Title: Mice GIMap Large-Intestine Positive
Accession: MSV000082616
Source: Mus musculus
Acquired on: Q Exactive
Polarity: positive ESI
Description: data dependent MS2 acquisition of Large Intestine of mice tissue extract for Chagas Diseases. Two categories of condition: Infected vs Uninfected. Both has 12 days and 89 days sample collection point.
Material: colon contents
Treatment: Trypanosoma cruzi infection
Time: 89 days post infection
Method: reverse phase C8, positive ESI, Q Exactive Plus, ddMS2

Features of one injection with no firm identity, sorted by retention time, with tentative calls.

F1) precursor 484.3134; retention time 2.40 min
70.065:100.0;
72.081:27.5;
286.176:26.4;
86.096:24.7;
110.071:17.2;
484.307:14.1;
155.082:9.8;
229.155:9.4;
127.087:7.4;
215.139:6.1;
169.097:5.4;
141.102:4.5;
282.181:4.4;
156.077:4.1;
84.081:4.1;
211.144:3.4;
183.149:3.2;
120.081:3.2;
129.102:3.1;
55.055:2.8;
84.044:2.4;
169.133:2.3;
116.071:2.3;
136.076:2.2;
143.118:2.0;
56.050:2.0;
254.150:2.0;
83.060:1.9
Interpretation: Likely formula C23H41N5O6 ([M+H]+, ion C23H42N5O6+). Class: Polypeptides. (p = 0.89).
Candidates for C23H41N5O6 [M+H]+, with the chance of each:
  0.12 CCC(C)C(NC(=O)C(C)NC(=O)C1CCCN1)C(=O)NC(C(=O)NC(C)C(=O)O)C(C)CC (in silico)
  0.03 CC(C)CC(N)C(=O)N1CCCC1C(=O)NC(C)C(=O)NC(CC(C)C)C(=O)NC(C)C(=O)O (in silico)
  0.85 something else
Peak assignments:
  70.065 C4H8N+
  72.081 C4H10N+
  84.081 C5H10N+
  86.096 C5H12N+
  110.071 C5H8N3+
  127.087 C6H11N2O+
  141.102 C7H13N2O+
  155.082 C7H11N2O2+
  156.077 C6H10N3O2+
  169.097 C8H13N2O2+
  215.139 C10H19N2O3+
  229.155 C11H21N2O3+
  282.181 C14H24N3O3+
  286.176 C13H24N3O4+
  484.307 C23H42N5O6+ (precursor)

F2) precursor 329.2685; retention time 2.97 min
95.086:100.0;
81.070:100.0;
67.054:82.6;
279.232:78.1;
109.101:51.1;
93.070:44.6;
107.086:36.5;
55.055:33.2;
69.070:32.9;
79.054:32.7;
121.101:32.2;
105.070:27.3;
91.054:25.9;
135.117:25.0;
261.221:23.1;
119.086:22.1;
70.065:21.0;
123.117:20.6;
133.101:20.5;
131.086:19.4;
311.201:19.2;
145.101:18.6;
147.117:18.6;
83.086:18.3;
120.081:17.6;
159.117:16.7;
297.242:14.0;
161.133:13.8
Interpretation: Neutral losses: CH4O to 297.242. By mass alone: 123.117 C9H15+, 121.101 C9H13+, 120.081 C8H10N+, 119.086 C9H11+, 109.101 C8H13+, 107.086 C8H11+, 105.070 C8H9+, 95.086 C7H11+, 93.070 C7H9+, 91.054 C7H7+, 83.086 C6H11+, 81.070 C6H9+, 79.054 C6H7+, 70.065 C4H8N+, 69.070 C5H9+, 67.054 C5H7+, 55.055 C4H7+.

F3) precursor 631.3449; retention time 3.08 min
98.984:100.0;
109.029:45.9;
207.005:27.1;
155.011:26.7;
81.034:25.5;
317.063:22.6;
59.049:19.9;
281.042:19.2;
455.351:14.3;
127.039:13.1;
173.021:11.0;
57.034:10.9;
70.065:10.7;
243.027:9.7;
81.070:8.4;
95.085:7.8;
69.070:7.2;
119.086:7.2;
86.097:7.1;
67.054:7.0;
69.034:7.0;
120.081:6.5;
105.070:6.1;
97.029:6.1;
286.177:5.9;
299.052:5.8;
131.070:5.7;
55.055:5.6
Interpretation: By mass alone: 131.070 C6H11O3+, 127.039 C6H7O3+, 120.081 C8H10N+, 119.086 C9H11+, 109.029 C6H5O2+, 105.070 C8H9+, 97.029 C5H5O2+, 95.085 C7H11+, 86.097 C5H12N+, 81.070 C6H9+, 81.034 C5H5O+, 70.065 C4H8N+, 69.070 C5H9+, 69.034 C4H5O+, 67.054 C5H7+, 59.049 C3H7O+, 57.034 C3H5O+, 55.055 C4H7+.

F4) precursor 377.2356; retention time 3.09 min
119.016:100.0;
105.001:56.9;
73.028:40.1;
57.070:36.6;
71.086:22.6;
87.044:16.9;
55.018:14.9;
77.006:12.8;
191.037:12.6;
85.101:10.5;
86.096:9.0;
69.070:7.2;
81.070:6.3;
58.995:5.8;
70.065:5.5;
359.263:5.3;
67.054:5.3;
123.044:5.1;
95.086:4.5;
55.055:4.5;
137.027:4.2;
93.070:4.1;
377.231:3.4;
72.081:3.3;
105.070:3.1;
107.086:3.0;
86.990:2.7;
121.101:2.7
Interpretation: Likely formula C19H36O5S ([M+H]+, ion C19H37O5S+). Class: Carboxylic acids and derivatives. (p = 0.87).
Peak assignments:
  55.018 C3H3O+
  55.055 C4H7+
  57.070 C4H9+
  58.995 C2H3S+
  67.054 C5H7+
  69.070 C5H9+
  71.086 C5H11+
  73.028 C3H5O2+
  77.006 C2H5OS+
  81.070 C6H9+
  85.101 C6H13+
  87.044 C4H7O2+
  93.070 C7H9+
  95.086 C7H11+
  105.001 C3H5O2S+
  119.016 C4H7O2S+
  123.044 C7H7O2+
  137.027 C4H9O3S+
  191.037 C7H11O4S+

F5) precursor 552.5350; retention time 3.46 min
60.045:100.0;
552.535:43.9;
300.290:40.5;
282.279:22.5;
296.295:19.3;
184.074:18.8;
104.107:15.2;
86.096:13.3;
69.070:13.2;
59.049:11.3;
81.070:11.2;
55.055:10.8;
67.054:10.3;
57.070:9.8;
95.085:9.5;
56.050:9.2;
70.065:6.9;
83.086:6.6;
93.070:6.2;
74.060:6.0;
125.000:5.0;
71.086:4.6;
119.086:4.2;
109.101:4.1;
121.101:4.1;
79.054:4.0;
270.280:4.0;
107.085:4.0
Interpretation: Likely formula C35H71NO4 ([M+H-H2O]+, ion C35H70NO3+). Class: Sphingolipids. (p = 0.87).
Peak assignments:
  55.055 C4H7+
  56.050 C3H6N+
  57.070 C4H9+
  59.049 C3H7O+
  60.045 C2H6NO+
  67.054 C5H7+
  69.070 C5H9+
  70.065 C4H8N+
  71.086 C5H11+
  74.060 C3H8NO+
  79.054 C6H7+
  81.070 C6H9+
  83.086 C6H11+
  86.096 C5H12N+
  93.070 C7H9+
  95.085 C7H11+
  104.107 C5H14NO+
  109.101 C8H13+
  119.086 C9H11+
  121.101 C9H13+
  282.279 C18H36NO+
  296.295 C19H38NO+
  300.290 C18H38NO2+
  552.535 C35H70NO3+ (precursor)

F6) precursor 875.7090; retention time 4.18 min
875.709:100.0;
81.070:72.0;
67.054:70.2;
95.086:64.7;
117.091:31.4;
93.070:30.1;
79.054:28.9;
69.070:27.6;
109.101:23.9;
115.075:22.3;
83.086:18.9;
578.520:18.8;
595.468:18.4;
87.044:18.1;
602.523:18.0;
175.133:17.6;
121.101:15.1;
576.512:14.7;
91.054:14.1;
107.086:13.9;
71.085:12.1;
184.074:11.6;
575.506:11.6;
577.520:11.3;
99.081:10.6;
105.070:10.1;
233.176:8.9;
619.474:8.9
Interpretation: Tentative composition C55H96NaO6+.
Peak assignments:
  67.054 C5H7+
  69.070 C5H9+
  71.085 C5H11+
  79.054 C6H7+
  81.070 C6H9+
  83.086 C6H11+
  87.044 C4H7O2+
  91.054 C7H7+
  93.070 C7H9+
  95.086 C7H11+
  99.081 C6H11O+
  105.070 C8H9+
  107.086 C8H11+
  109.101 C8H13+
  115.075 C6H11O2+
  117.091 C6H13O2+
  121.101 C9H13+
  175.133 C9H19O3+
  184.074 C9H12O4+•
  233.176 C12H25O4+
  575.506 C37H67O4+
  576.512 C37H68O4+•
  577.520 C37H69O4+
  595.468 C37H64NaO4+
  875.709 C55H96NaO6+ (precursor)

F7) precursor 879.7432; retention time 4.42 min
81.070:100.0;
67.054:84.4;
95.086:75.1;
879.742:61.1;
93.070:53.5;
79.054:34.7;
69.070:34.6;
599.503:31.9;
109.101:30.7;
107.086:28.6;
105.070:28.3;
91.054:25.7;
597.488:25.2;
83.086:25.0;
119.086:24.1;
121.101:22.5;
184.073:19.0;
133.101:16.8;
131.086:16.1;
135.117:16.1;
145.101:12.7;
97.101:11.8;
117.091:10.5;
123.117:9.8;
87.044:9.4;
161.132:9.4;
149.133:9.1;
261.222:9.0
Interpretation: Likely formula C55H100O6 ([M+Na]+, ion C55H100NaO6+). Class: Glycerolipids. (p = 0.89).
Peak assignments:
  67.054 C5H7+
  69.070 C5H9+
  79.054 C6H7+
  81.070 C6H9+
  83.086 C6H11+
  87.044 C4H7O2+
  91.054 C7H7+
  93.070 C7H9+
  95.086 C7H11+
  97.101 C7H13+
  105.070 C8H9+
  107.086 C8H11+
  109.101 C8H13+
  117.091 C6H13O2+
  119.086 C9H11+
  121.101 C9H13+
  123.117 C9H15+
  131.086 C10H11+
  133.101 C10H13+
  135.117 C10H15+
  145.101 C11H13+
  149.133 C11H17+
  161.132 C12H17+
  184.073 C9H12O4+•
  261.222 C18H29O+
  597.488 C39H65O4+
  879.742 C55H100NaO6+ (precursor)

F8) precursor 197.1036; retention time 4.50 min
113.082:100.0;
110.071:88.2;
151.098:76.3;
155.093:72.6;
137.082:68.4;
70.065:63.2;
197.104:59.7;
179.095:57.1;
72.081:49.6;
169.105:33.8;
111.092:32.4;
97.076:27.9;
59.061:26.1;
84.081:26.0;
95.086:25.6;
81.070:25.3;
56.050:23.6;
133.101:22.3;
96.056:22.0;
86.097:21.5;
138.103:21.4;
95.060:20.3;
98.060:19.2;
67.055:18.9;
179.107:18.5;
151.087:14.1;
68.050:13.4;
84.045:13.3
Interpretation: Tentative composition C8H13N4O2+. (p = 0.77).
Peak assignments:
  56.050 C3H6N+
  59.061 C2H7N2+
  67.055 C5H7+
  68.050 C4H6N+
  70.065 C4H8N+
  72.081 C4H10N+
  81.070 C6H9+
  84.045 C4H6NO+
  84.081 C5H10N+
  86.097 C5H12N+
  95.060 C5H7N2+
  96.056 C4H6N3+
  97.076 C5H9N2+
  98.060 C5H8NO+ loss of C3H5N3O
  110.071 C5H8N3+ loss of C3H5NO2
  111.092 C6H11N2+ loss of C2H2N2O2
  113.082 C4H9N4+ loss of C4H4O2
  137.082 C6H9N4+ loss of C2H4O2
  138.103 C7H12N3+ loss of CHNO2
  151.098 C7H11N4+ loss of CH2O2
  155.093 C6H11N4O+ loss of C2H2O
  197.104 C8H13N4O2+ (precursor)

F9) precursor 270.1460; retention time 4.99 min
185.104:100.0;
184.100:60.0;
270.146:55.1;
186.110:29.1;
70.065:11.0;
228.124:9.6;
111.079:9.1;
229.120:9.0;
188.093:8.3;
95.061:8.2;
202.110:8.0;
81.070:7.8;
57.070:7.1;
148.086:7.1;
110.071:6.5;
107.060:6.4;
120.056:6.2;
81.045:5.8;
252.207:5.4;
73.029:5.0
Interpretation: Tentative composition C13H16N7+. Another ion of the same compound would help confirm this.

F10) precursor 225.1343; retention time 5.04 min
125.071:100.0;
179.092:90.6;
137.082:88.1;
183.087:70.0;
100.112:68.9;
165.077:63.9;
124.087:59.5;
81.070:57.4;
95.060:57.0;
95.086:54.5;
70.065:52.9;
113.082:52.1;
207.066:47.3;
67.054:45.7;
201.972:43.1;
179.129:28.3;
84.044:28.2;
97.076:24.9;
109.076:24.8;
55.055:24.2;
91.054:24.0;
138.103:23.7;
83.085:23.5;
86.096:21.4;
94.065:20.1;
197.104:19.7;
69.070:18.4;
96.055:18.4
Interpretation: Tentative composition C10H17N4O2+. Another ion of the same compound would help confirm this. (p = 0.85).
Peak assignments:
  55.055 C4H7+
  67.054 C5H7+
  69.070 C5H9+
  70.065 C4H8N+
  81.070 C6H9+
  83.085 C6H11+
  84.044 C4H6NO+
  86.096 C5H12N+
  91.054 C7H7+
  94.065 C6H8N+
  95.060 C5H7N2+
  95.086 C7H11+
  96.055 C4H6N3+
  97.076 C5H9N2+
  100.112 C6H14N+
  109.076 C6H9N2+
  113.082 C4H9N4+
  124.087 C6H10N3+
  125.071 C6H9N2O+
  137.082 C6H9N4+ loss of C4H8O2
  138.103 C7H12N3+ loss of C3H5NO2
  165.077 C7H9N4O+ loss of C3H8O
  179.092 C8H11N4O+ loss of C2H6O
  179.129 C9H15N4+ loss of CH2O2
  183.087 C7H11N4O2+ loss of C3H6
  197.104 C8H13N4O2+ loss of C2H4

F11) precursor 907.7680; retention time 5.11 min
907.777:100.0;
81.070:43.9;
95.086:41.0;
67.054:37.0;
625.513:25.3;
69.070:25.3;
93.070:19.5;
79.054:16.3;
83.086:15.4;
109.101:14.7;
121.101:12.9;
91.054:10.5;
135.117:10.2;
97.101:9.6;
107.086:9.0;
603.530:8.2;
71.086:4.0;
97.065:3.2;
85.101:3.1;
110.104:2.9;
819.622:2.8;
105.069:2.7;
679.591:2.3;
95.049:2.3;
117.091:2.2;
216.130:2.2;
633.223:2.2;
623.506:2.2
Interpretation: Likely formula C57H104O6 ([M+Na]+, ion C57H104NaO6+). Class: Glycerolipids. (p = 0.93).
Peak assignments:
  67.054 C5H7+
  69.070 C5H9+
  71.086 C5H11+
  79.054 C6H7+
  81.070 C6H9+
  83.086 C6H11+
  85.101 C6H13+
  91.054 C7H7+
  93.070 C7H9+
  95.049 C6H7O+
  95.086 C7H11+
  97.065 C6H9O+
  97.101 C7H13+
  105.069 C8H9+
  107.086 C8H11+
  109.101 C8H13+
  117.091 C6H13O2+
  121.101 C9H13+
  135.117 C10H15+
  907.777 C57H104NaO6+ (precursor)

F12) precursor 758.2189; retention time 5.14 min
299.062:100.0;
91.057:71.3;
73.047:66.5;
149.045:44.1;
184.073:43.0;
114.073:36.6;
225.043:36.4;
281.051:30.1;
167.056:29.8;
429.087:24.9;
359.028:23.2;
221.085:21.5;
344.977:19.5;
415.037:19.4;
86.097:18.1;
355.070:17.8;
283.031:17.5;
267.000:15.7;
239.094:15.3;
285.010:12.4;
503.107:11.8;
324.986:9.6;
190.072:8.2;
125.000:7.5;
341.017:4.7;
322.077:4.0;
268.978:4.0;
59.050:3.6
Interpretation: By mass alone: 149.045 C5H9O5+, 86.097 C5H12N+.

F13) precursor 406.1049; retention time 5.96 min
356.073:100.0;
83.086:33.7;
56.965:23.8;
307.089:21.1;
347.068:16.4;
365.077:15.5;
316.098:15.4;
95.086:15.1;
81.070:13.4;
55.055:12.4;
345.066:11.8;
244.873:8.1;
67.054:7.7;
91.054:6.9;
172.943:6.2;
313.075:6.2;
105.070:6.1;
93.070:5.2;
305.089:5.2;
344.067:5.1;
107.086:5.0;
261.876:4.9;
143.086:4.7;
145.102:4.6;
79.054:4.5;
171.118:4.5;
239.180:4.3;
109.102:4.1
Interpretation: By mass alone: 105.070 C8H9+, 95.086 C7H11+, 93.070 C7H9+, 91.054 C7H7+, 83.086 C6H11+, 81.070 C6H9+, 67.054 C5H7+, 55.055 C4H7+.

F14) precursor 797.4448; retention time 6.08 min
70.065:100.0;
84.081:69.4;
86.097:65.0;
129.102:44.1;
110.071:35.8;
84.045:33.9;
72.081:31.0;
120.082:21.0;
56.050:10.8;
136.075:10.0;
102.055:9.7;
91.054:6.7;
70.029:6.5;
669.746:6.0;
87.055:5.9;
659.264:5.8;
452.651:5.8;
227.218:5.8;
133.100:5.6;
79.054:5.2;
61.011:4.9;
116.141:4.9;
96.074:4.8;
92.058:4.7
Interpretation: By mass alone: 136.075 C8H10NO+, 129.102 C6H13N2O+, 110.071 C5H8N3+, 102.055 C4H8NO2+, 91.054 C7H7+, 87.055 C3H7N2O+, 86.097 C5H12N+, 84.081 C5H10N+, 84.045 C4H6NO+, 79.054 C6H7+, 72.081 C4H10N+, 70.065 C4H8N+, 70.029 C3H4NO+, 56.050 C3H6N+.

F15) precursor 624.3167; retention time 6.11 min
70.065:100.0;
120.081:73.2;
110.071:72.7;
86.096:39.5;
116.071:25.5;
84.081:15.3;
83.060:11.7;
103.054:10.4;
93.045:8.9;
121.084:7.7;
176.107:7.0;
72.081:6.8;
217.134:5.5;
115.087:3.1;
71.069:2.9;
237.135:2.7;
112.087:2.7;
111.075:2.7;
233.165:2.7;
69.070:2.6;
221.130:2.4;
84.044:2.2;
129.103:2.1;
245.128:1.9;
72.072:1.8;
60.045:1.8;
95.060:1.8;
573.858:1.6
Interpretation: By mass alone: 120.081 C8H10N+, 116.071 C5H10NO2+, 110.071 C5H8N3+, 103.054 C8H7+, 93.045 C5H5N2+, 86.096 C5H12N+, 84.081 C5H10N+, 83.060 C4H7N2+, 72.081 C4H10N+, 70.065 C4H8N+.

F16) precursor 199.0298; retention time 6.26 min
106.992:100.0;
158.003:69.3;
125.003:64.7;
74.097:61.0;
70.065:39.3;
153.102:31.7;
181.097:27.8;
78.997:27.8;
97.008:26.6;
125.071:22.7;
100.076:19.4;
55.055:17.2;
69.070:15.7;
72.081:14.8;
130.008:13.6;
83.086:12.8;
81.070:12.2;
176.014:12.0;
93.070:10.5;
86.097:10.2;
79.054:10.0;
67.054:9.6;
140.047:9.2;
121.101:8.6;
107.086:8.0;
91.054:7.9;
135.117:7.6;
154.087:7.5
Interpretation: Unassigned.

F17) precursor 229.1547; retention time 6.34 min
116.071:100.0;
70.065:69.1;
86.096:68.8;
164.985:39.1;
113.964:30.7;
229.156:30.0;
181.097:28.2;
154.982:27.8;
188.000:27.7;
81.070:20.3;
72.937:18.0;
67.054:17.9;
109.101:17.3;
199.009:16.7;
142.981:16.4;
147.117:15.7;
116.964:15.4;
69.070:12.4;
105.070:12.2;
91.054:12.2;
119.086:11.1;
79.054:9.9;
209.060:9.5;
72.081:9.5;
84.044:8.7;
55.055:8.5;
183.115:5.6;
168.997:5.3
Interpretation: Likely formula C11H20N2O3 ([M+H]+, ion C11H21N2O3+). Class: Carboxylic acids and derivatives. (p = 0.80).
Candidates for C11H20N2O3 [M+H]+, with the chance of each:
  0.22 Leucylproline, CC(C)CC(N)C(=O)N1CCCC1C(=O)O
  0.12 H-Ile-Pro-OH, CCC(C)C(N)C(=O)N1CCCC1C(=O)O
  0.66 something else
Peak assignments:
  55.055 C4H7+
  67.054 C5H7+
  69.070 C5H9+
  70.065 C4H8N+
  72.081 C4H10N+
  79.054 C6H7+
  81.070 C6H9+
  84.044 C4H6NO+
  86.096 C5H12N+
  91.054 C7H7+
  105.070 C8H9+
  109.101 C8H13+
  116.071 C5H10NO2+
  119.086 C9H11+
  181.097 C9H13N2O2+ loss of C2H8O
  229.156 C11H21N2O3+ (precursor)
